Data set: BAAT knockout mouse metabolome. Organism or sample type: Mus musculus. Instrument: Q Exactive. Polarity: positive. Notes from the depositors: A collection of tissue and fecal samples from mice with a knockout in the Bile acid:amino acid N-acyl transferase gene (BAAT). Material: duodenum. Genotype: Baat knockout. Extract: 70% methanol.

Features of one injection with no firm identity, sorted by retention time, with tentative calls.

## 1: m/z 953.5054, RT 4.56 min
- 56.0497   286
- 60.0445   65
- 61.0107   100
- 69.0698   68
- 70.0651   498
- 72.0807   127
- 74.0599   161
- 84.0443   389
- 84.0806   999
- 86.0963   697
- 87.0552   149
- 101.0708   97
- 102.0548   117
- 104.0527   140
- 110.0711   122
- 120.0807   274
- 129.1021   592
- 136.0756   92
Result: Low-mass fragments fit 136.0756 C8H10NO+, 129.1021 C6H13N2O+, 120.0807 C8H10N+, 110.0711 C5H8N3+, 102.0548 C4H8NO2+, 101.0708 C4H9N2O+, 87.0552 C3H7N2O+, 86.0963 C5H12N+, 84.0806 C5H10N+, 84.0443 C4H6NO+, 74.0599 C3H8NO+, 72.0807 C4H10N+, 70.0651 C4H8N+, 69.0698 C5H9+, 60.0445 C2H6NO+, 56.0497 C3H6N+. Possible markers: 120.0807 (phenylalanine immonium), 86.0963 (leucine or isoleucine immonium), 84.0806 (lysine or pipecolate immonium).

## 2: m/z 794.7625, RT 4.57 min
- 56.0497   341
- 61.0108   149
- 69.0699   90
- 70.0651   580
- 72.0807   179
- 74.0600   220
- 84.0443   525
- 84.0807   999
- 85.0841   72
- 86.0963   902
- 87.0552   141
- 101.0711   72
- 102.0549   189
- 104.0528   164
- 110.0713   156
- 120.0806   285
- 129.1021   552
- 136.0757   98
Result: Low-mass fragments fit 136.0757 C8H10NO+, 129.1021 C6H13N2O+, 120.0806 C8H10N+, 110.0713 C5H8N3+, 102.0549 C4H8NO2+, 101.0711 C4H9N2O+, 87.0552 C3H7N2O+, 86.0963 C5H12N+, 84.0807 C5H10N+, 84.0443 C4H6NO+, 74.0600 C3H8NO+, 72.0807 C4H10N+, 70.0651 C4H8N+, 69.0699 C5H9+, 56.0497 C3H6N+. Possible markers: 120.0806 (phenylalanine immonium), 110.0713 (histidine immonium), 86.0963 (leucine or isoleucine immonium).

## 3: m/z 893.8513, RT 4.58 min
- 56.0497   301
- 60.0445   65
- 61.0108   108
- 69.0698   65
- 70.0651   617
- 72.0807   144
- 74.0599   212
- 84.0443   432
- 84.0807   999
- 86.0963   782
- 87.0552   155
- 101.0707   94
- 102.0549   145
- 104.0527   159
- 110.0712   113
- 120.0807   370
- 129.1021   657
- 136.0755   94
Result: Low-mass fragments fit 136.0755 C8H10NO+, 129.1021 C6H13N2O+, 120.0807 C8H10N+, 110.0712 C5H8N3+, 102.0549 C4H8NO2+, 101.0707 C4H9N2O+, 87.0552 C3H7N2O+, 86.0963 C5H12N+, 84.0807 C5H10N+, 84.0443 C4H6NO+, 74.0599 C3H8NO+, 72.0807 C4H10N+, 70.0651 C4H8N+, 69.0698 C5H9+, 60.0445 C2H6NO+, 56.0497 C3H6N+. Possible markers: 120.0807 (phenylalanine immonium), 86.0963 (leucine or isoleucine immonium), 84.0807 (lysine or pipecolate immonium).

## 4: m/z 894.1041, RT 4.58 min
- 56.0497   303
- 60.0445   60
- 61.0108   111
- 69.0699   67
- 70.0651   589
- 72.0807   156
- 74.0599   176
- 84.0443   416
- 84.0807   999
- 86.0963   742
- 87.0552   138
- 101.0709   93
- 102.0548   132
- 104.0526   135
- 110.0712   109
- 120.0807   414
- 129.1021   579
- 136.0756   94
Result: Low-mass fragments fit 136.0756 C8H10NO+, 129.1021 C6H13N2O+, 120.0807 C8H10N+, 110.0712 C5H8N3+, 102.0548 C4H8NO2+, 101.0709 C4H9N2O+, 87.0552 C3H7N2O+, 86.0963 C5H12N+, 84.0807 C5H10N+, 84.0443 C4H6NO+, 74.0599 C3H8NO+, 72.0807 C4H10N+, 70.0651 C4H8N+, 69.0699 C5H9+, 60.0445 C2H6NO+, 56.0497 C3H6N+. Possible markers: 120.0807 (phenylalanine immonium), 86.0963 (leucine or isoleucine immonium), 84.0807 (lysine or pipecolate immonium).

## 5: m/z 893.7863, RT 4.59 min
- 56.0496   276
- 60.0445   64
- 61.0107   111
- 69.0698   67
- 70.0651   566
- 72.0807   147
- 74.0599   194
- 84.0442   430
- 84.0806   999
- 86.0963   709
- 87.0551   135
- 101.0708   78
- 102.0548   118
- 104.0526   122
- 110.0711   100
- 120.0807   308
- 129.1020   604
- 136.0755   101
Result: Low-mass fragments fit 136.0755 C8H10NO+, 129.1020 C6H13N2O+, 120.0807 C8H10N+, 110.0711 C5H8N3+, 102.0548 C4H8NO2+, 101.0708 C4H9N2O+, 87.0551 C3H7N2O+, 86.0963 C5H12N+, 84.0806 C5H10N+, 84.0442 C4H6NO+, 74.0599 C3H8NO+, 72.0807 C4H10N+, 70.0651 C4H8N+, 69.0698 C5H9+, 60.0445 C2H6NO+, 56.0496 C3H6N+. Possible markers: 120.0807 (phenylalanine immonium), 86.0963 (leucine or isoleucine immonium), 84.0806 (lysine or pipecolate immonium).

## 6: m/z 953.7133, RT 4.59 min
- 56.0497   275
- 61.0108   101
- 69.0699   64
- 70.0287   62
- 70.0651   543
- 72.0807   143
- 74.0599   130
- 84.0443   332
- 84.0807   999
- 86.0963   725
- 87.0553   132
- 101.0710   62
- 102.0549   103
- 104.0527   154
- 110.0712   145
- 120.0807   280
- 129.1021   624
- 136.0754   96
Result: Low-mass fragments fit 136.0754 C8H10NO+, 129.1021 C6H13N2O+, 120.0807 C8H10N+, 110.0712 C5H8N3+, 102.0549 C4H8NO2+, 101.0710 C4H9N2O+, 87.0553 C3H7N2O+, 86.0963 C5H12N+, 84.0807 C5H10N+, 84.0443 C4H6NO+, 74.0599 C3H8NO+, 72.0807 C4H10N+, 70.0651 C4H8N+, 70.0287 C3H4NO+, 69.0699 C5H9+, 56.0497 C3H6N+. Possible markers: 120.0807 (phenylalanine immonium), 86.0963 (leucine or isoleucine immonium), 84.0807 (lysine or pipecolate immonium).

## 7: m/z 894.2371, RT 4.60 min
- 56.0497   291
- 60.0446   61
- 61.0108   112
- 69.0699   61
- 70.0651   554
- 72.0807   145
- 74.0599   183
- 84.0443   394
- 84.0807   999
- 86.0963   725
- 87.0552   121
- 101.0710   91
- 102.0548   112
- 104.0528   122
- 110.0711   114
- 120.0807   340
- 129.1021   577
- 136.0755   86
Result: Low-mass fragments fit 136.0755 C8H10NO+, 129.1021 C6H13N2O+, 120.0807 C8H10N+, 110.0711 C5H8N3+, 102.0548 C4H8NO2+, 101.0710 C4H9N2O+, 87.0552 C3H7N2O+, 86.0963 C5H12N+, 84.0807 C5H10N+, 84.0443 C4H6NO+, 74.0599 C3H8NO+, 72.0807 C4H10N+, 70.0651 C4H8N+, 69.0699 C5H9+, 60.0446 C2H6NO+, 56.0497 C3H6N+. Possible markers: 120.0807 (phenylalanine immonium), 86.0963 (leucine or isoleucine immonium), 84.0807 (lysine or pipecolate immonium).

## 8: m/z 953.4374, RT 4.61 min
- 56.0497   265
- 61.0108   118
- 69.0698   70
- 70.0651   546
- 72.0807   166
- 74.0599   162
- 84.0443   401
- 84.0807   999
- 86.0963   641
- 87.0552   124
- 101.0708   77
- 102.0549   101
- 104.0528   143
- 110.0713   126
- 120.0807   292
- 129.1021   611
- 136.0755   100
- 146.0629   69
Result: Low-mass fragments fit 136.0755 C8H10NO+, 129.1021 C6H13N2O+, 120.0807 C8H10N+, 110.0713 C5H8N3+, 102.0549 C4H8NO2+, 101.0708 C4H9N2O+, 87.0552 C3H7N2O+, 86.0963 C5H12N+, 84.0807 C5H10N+, 84.0443 C4H6NO+, 74.0599 C3H8NO+, 72.0807 C4H10N+, 70.0651 C4H8N+, 69.0698 C5H9+, 56.0497 C3H6N+. Possible markers: 120.0807 (phenylalanine immonium), 86.0963 (leucine or isoleucine immonium), 84.0807 (lysine or pipecolate immonium).

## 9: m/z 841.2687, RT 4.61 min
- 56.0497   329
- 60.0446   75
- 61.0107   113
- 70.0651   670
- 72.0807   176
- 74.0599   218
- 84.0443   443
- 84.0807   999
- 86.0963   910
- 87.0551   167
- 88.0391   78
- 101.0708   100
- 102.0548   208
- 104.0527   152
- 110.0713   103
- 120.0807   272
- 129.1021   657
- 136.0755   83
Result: Low-mass fragments fit 136.0755 C8H10NO+, 129.1021 C6H13N2O+, 120.0807 C8H10N+, 110.0713 C5H8N3+, 102.0548 C4H8NO2+, 101.0708 C4H9N2O+, 88.0391 C3H6NO2+, 87.0551 C3H7N2O+, 86.0963 C5H12N+, 84.0807 C5H10N+, 84.0443 C4H6NO+, 74.0599 C3H8NO+, 72.0807 C4H10N+, 70.0651 C4H8N+, 60.0446 C2H6NO+, 56.0497 C3H6N+. Possible markers: 120.0807 (phenylalanine immonium), 86.0963 (leucine or isoleucine immonium), 84.0807 (lysine or pipecolate immonium).

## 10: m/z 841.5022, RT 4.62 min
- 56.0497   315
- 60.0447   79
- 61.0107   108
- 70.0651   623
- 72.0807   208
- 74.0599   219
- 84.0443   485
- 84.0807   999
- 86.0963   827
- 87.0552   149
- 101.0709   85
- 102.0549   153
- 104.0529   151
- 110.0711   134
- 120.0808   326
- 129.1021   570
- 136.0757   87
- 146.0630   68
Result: Low-mass fragments fit 136.0757 C8H10NO+, 129.1021 C6H13N2O+, 120.0808 C8H10N+, 110.0711 C5H8N3+, 102.0549 C4H8NO2+, 101.0709 C4H9N2O+, 87.0552 C3H7N2O+, 86.0963 C5H12N+, 84.0807 C5H10N+, 84.0443 C4H6NO+, 74.0599 C3H8NO+, 72.0807 C4H10N+, 70.0651 C4H8N+, 60.0447 C2H6NO+, 56.0497 C3H6N+. Possible markers: 120.0808 (phenylalanine immonium), 86.0963 (leucine or isoleucine immonium), 84.0807 (lysine or pipecolate immonium).

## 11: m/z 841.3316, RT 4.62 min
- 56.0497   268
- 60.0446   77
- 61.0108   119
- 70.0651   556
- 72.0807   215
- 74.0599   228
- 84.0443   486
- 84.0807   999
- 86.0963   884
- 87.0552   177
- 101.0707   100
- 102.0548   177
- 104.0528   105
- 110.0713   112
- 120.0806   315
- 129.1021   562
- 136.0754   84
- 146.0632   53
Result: Low-mass fragments fit 136.0754 C8H10NO+, 129.1021 C6H13N2O+, 120.0806 C8H10N+, 110.0713 C5H8N3+, 102.0548 C4H8NO2+, 101.0707 C4H9N2O+, 87.0552 C3H7N2O+, 86.0963 C5H12N+, 84.0807 C5H10N+, 84.0443 C4H6NO+, 74.0599 C3H8NO+, 72.0807 C4H10N+, 70.0651 C4H8N+, 60.0446 C2H6NO+, 56.0497 C3H6N+. Possible markers: 120.0806 (phenylalanine immonium), 86.0963 (leucine or isoleucine immonium), 84.0807 (lysine or pipecolate immonium).

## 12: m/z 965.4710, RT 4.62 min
- 70.0651   394 C4H8N+
- 72.0807   77 C4H10N+
- 84.0443   113 C4H6NO+
- 84.0807   381 C5H10N+
- 86.0962   159 C5H12N+
- 103.0544   54 C8H7+
- 110.0711   56 C5H8N3+
- 120.0807   999 C8H10N+
- 129.1022   183 C6H13N2O+
- 132.0806   81 C9H10N+
- 136.0757   54 C8H10NO+
- 159.0915   240 C10H11N2+
- 170.0599   48 C11H8NO+
- 183.1490   69 C10H19N2O+
- 235.1067   45 C12H15N2O3+
- 246.1807   40 C11H24N3O3+
- 263.1017   81 C13H15N2O4+
- 965.4750   46 precursor
Result: Ion formula probably C46H65N10O13+. (p = 0.67)

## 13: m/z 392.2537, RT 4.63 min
- 86.0963   999 C5H12N+
- 120.0807   237 C8H10N+
- 166.0862   31
- 199.1803   246 C11H23N2O+
- 227.1751   155 C12H23N2O2+
- 233.1643   68 C14H21N2O+
- 261.1590   25
- 279.1714   35
Result: Tentatively Leu-Leu-Phe, CC(C)CC(N)C(=O)NC(CC(C)C)C(=O)NC(Cc1ccccc1)C(=O)O or a related isomer (C21H33N3O4, [M+H]+). (p = 0.52).
Candidates for C21H33N3O4 [M+H]+, with the chance of each: Leu-Leu-Phe, CC(C)CC(N)C(=O)NC(CC(C)C)C(=O)NC(Cc1ccccc1)C(=O)O (21%); Ile-Leu-Phe, CCC(C)C(N)C(=O)NC(CC(C)C)C(=O)NC(Cc1ccccc1)C(=O)O (5%); Leu-Ile-Phe, CCC(C)C(NC(=O)C(N)CC(C)C)C(=O)NC(Cc1ccccc1)C(=O)O (5%); Ile-Ile-Phe, CCC(C)C(N)C(=O)NC(C(=O)NC(Cc1ccccc1)C(=O)O)C(C)CC (4%); something else (65%)

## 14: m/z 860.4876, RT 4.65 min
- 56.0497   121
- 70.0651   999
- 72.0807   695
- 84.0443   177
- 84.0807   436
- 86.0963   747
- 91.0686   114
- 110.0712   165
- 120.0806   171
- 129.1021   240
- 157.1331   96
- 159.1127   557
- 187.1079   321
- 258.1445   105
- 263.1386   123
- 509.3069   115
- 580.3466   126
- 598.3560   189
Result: Low-mass fragments fit 159.1127 C7H15N2O2+, 157.1331 C8H17N2O+, 129.1021 C6H13N2O+, 120.0806 C8H10N+, 110.0712 C5H8N3+, 86.0963 C5H12N+, 84.0807 C5H10N+, 84.0443 C4H6NO+, 72.0807 C4H10N+, 70.0651 C4H8N+, 56.0497 C3H6N+. Possible markers: 120.0806 (phenylalanine immonium), 110.0712 (histidine immonium), 86.0963 (leucine or isoleucine immonium).

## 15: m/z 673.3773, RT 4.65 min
- 70.0651   212 C4H8N+
- 72.0807   79 C4H10N+
- 84.0443   227 C4H6NO+
- 86.0963   999 C5H12N+
- 91.0687   49
- 102.0549   283 C4H8NO2+
- 120.0804   45 C8H10N+
- 132.1021   43 C6H14NO2+
- 143.1179   596 C7H15N2O+
- 171.1127   303 C8H15N2O2+
- 197.1284   107 C10H17N2O2+
- 215.1392   105 C10H19N2O3+
- 243.1337   141 C11H19N2O4+
- 300.1552   238 C13H22N3O5+
- 374.2264   51
- 413.2387   82
- 429.1982   44 C18H29N4O8+
- 542.2828   72
Result: Ion formula probably C30H53N6O11+. (p = 0.69)

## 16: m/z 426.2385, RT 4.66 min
- 67.9109   54
- 69.0700   51 C5H9+
- 86.0962   780 C5H12N+
- 120.0806   999 C8H10N+
- 211.8599   63
- 233.1649   271 C14H21N2O+
- 261.1591   128 C15H21N2O2+
- 313.1540   65 C18H21N2O3+
- 371.2454   56
Result: Tentatively Leu-Phe-Phe, CC(C)CC(N)C(=O)NC(Cc1ccccc1)C(=O)NC(Cc1ccccc1)C(=O)O or a related isomer (C24H31N3O4, [M+H]+). Class: Polypeptides. (p = 0.53).
Candidates for C24H31N3O4 [M+H]+, with the chance of each: Phe-Leu-Phe, CC(C)CC(NC(=O)C(N)Cc1ccccc1)C(=O)NC(Cc1ccccc1)C(=O)O (25%); Leu-Phe-Phe, CC(C)CC(N)C(=O)NC(Cc1ccccc1)C(=O)NC(Cc1ccccc1)C(=O)O (14%); Phe-Phe-Leu, CC(C)CC(NC(=O)C(Cc1ccccc1)NC(=O)C(N)Cc1ccccc1)C(=O)O (4%); Phe-Ile-Phe, CCC(C)C(NC(=O)C(N)Cc1ccccc1)C(=O)NC(Cc1ccccc1)C(=O)O (3%); something else (54%)

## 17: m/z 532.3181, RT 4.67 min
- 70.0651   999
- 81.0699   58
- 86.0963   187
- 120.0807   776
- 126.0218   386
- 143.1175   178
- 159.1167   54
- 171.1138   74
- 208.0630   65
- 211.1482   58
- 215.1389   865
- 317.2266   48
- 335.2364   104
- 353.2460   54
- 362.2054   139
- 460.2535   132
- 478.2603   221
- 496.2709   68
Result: Low-mass fragments fit 159.1167 C12H15+, 143.1175 C7H15N2O+, 120.0807 C8H10N+, 86.0963 C5H12N+, 81.0699 C6H9+, 70.0651 C4H8N+. Possible markers: 120.0807 (phenylalanine immonium), 86.0963 (leucine or isoleucine immonium), 70.0651 (proline immonium).

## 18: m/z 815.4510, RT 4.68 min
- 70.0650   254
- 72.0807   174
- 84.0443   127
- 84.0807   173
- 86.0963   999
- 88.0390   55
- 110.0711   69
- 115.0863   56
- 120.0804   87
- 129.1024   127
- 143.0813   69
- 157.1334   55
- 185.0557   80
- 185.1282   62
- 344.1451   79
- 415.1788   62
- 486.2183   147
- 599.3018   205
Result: Low-mass fragments fit 157.1334 C8H17N2O+, 143.0813 C6H11N2O2+, 129.1024 C6H13N2O+, 120.0804 C8H10N+, 115.0863 C5H11N2O+, 110.0711 C5H8N3+, 88.0390 C3H6NO2+, 86.0963 C5H12N+, 84.0807 C5H10N+, 84.0443 C4H6NO+, 72.0807 C4H10N+, 70.0650 C4H8N+. Possible markers: 86.0963 (leucine or isoleucine immonium), 84.0807 (lysine or pipecolate immonium), 70.0650 (proline immonium).

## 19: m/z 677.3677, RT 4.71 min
- 70.0651   999 C4H8N+
- 72.0806   24
- 86.0963   303 C5H12N+
- 91.0623   54
- 104.0528   22
- 120.0807   610 C8H10N+
- 127.0865   188 C6H11N2O+
- 133.0321   35
- 150.0582   85 C5H12NO2S+
- 155.0812   339 C7H11N2O2+
- 177.1025   80 C10H13N2O+
- 297.1262   59
- 302.1489   103
- 451.2001   602 C21H31N4O5S+
Result: Ion formula probably C33H53N6O7S+. (p = 0.62)

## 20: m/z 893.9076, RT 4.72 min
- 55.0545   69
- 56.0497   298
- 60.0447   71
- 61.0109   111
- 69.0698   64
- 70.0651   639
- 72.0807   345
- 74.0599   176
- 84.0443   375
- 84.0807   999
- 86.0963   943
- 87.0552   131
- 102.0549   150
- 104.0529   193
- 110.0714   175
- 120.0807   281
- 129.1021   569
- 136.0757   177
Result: Low-mass fragments fit 136.0757 C8H10NO+, 129.1021 C6H13N2O+, 120.0807 C8H10N+, 110.0714 C5H8N3+, 102.0549 C4H8NO2+, 87.0552 C3H7N2O+, 86.0963 C5H12N+, 84.0807 C5H10N+, 84.0443 C4H6NO+, 74.0599 C3H8NO+, 72.0807 C4H10N+, 70.0651 C4H8N+, 69.0698 C5H9+, 60.0447 C2H6NO+, 56.0497 C3H6N+, 55.0545 C4H7+. Possible markers: 136.0757 (tyrosine immonium), 120.0807 (phenylalanine immonium), 110.0714 (histidine immonium).

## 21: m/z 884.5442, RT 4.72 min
- 70.0651   999 C4H8N+
- 84.0444   68 C4H6NO+
- 84.0808   73 C5H10N+
- 86.0963   570 C5H12N+
- 120.0808   65 C8H10N+
- 129.1021   52 C6H13N2O+
- 130.0497   55 C5H8NO3+
- 147.0763   52 C5H11N2O3+
- 183.1492   407 C10H19N2O+
- 187.1440   294 C9H19N2O2+
- 211.1438   325 C11H19N2O2+
- 215.1388   96 C10H19N2O3+
- 234.1080   46 C8H16N3O5+
- 324.2274   84 C17H30N3O3+
- 411.2597   56
- 538.3605   80 C27H48N5O6+
- 557.3286   486
- 651.4412   79
Result: Ion formula probably C41H74N9O12+. (p = 0.69)

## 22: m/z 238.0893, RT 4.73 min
- 58.9951   144 C2H3S+
- 76.0213   34 C2H6NS+
- 86.0057   120 C3H4NS+
- 86.9897   103 C3H3OS+
- 88.0392   200 C3H6NO2+
- 105.0005   27
- 107.0854   315 C8H11+
- 119.0853   114 C9H11+
- 132.0112   46 C4H6NO2S+
- 134.0962   717 C9H12N+
- 145.0888   111 C10H11N+•
- 146.0962   72 C10H12N+ (C2H4O2S lost)
- 149.0416   47 C9H9S+ (C3H7NO2 lost)
- 151.0572   49 C9H11S+ (C3H5NO2 lost)
- 158.0962   52 C11H12N+ (CH4O2S lost)
- 175.0570   40 C11H11S+ (CH5NO2 lost)
- 192.0839   195 C11H14NS+ (CH2O2 lost)
- 238.0891   999 precursor
Result: Tentatively 2-(3,4-dimethylphenyl)-1,3-thiazolidine-4-carboxylic acid, Cc1ccc(C2NC(C(=O)O)CS2)cc1C or a related isomer (C12H15NO2S, [M+H]+). Class: Carboxylic acids and derivatives. (p = 0.51).
Candidates for C12H15NO2S [M+H]+, with the chance of each: 2-(3,5-dimethylphenyl)-1,3-thiazolidine-4-carboxylic acid, Cc1cc(C)cc(C2NC(C(=O)O)CS2)c1 (30%); 2-(3,4-dimethylphenyl)-1,3-thiazolidine-4-carboxylic acid, Cc1ccc(C2NC(C(=O)O)CS2)cc1C (27%); 2-(2,5-dimethylphenyl)-1,3-thiazolidine-4-carboxylic acid, Cc1ccc(C)c(C2NC(C(=O)O)CS2)c1 (3%); something else (40%)

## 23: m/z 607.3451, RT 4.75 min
- 70.0649   55 C4H8N+
- 86.0963   999 C5H12N+
- 87.0552   48 C3H7N2O+
- 120.0809   98 C8H10N+
- 143.1178   478 C7H15N2O+
- 166.0860   55 C9H12NO2+
- 171.1128   219 C8H15N2O2+
- 173.1285   146 C8H17N2O2+
- 201.1232   86 C9H17N2O3+
- 211.1802   96 C12H23N2O+
- 242.1485   55
- 254.1492   72 C12H20N3O3+
- 311.1705   58
- 329.1842   56
- 353.2178   102
- 414.2698   64 C19H36N5O5+
- 424.2563   142
- 442.2645   88
Result: Ion formula probably C26H51N6O8S+. This scan alone may not settle the call. (p = 0.73)

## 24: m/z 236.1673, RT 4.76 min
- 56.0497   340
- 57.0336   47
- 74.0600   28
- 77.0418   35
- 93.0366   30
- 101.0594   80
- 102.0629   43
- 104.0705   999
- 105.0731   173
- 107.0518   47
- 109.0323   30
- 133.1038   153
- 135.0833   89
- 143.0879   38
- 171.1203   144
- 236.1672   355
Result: Candidate ion formulas, none certain: C11H26NO2S+ 0.82. The first would be C11H25NO2S as [M+H]+. If C11H26NO2S+: main product ions: 171.1203 C10H19S+, 135.0833 C6H15OS+, 133.1038 C7H17S+, 107.0518 C4H11OS+, 104.0705 C4H10NO2+, 101.0594 C5H9O2+, 57.0336 C3H5O+, 56.0497 C3H6N+.

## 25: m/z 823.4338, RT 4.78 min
- 55.0544   56 C4H7+
- 70.0651   999 C4H8N+
- 72.0807   559 C4H10N+
- 86.0963   51 C5H12N+
- 120.0807   255 C8H10N+
- 169.0974   60 C8H13N2O2+
- 171.1127   149 C8H15N2O2+
- 181.0970   391 C9H13N2O2+
- 199.1074   108 C9H15N2O3+
- 214.1182   124 C9H16N3O3+
- 280.1654   159 C14H22N3O3+
- 298.1767   60
- 394.2077   232
- 412.2175   85
- 493.2763   278
- 511.2870   99 C23H39N6O7+
- 610.3228   152 C32H44N5O7+
- 658.3558   49
Result: Likely formula C41H58N8O10 ([M+H]+, ion C41H59N8O10+). (p = 0.83)
